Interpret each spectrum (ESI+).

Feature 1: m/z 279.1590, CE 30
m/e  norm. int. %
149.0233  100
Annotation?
[M+H]+ of C16H22O4; a weak lead is Dibutyl phthalate, CCCCOC(=O)c1ccccc1C(=O)OCCCC or something close to it. Class: Benzene and substituted derivatives. Confidence 0.58. Retention time: 636 s.
Candidates for C16H22O4 [M+H]+, with the chance of each: Dibutyl phthalate, CCCCOC(=O)c1ccccc1C(=O)OCCCC 44% | Diisobutyl phthalate, CC(C)COC(=O)c1ccccc1C(=O)OCC(C)C 6% | Octyl hydrogen phthalate, CCCCCCCCOC(=O)c1ccccc1C(=O)O 5% | Butyl isobutyl phthalate, CCCCOC(=O)c1ccccc1C(=O)OCC(C)C 3% | none of these 42%
Peaks: m/z 149.0233 C8H5O3+

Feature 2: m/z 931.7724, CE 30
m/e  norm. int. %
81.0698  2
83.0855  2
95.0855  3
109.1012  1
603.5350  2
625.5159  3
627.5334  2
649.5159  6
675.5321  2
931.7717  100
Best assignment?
C59H104NaO6+; most likely C59H104O6 as [M+Na]+. No structure assigned. Confidence 0.88. Retention time: 636 s.
Peaks: m/z 931.7717 C59H104NaO6+ precursor | m/z 675.5321 C43H72NaO4+ | m/z 649.5159 C41H70NaO4+ | m/z 625.5159 C39H70NaO4+ | m/z 603.5350 C39H71O4+ | m/z 109.1012 C8H13+ | m/z 95.0855 C7H11+ | m/z 83.0855 C6H11+ | m/z 81.0698 C6H9+

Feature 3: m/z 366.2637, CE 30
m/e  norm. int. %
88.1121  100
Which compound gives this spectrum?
Best ion formula, uncertain: C21H36NO4+. This scan alone may not settle the call. Confidence 0.89. Retention time: 635 s.
Peaks: m/z 88.1121 C5H14N+

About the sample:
Sample origin: Homo sapiens
MS platform: Thermo Q Exactive HF hybrid Orbitrap
Time: 12 days
Material: iPSC-derived cardiomyocytes
Method: reversed phase C18, positive mode
Mass range: lowmz
Treatment: fatty acid supplementation
Genotype: HADHA mutant
Title: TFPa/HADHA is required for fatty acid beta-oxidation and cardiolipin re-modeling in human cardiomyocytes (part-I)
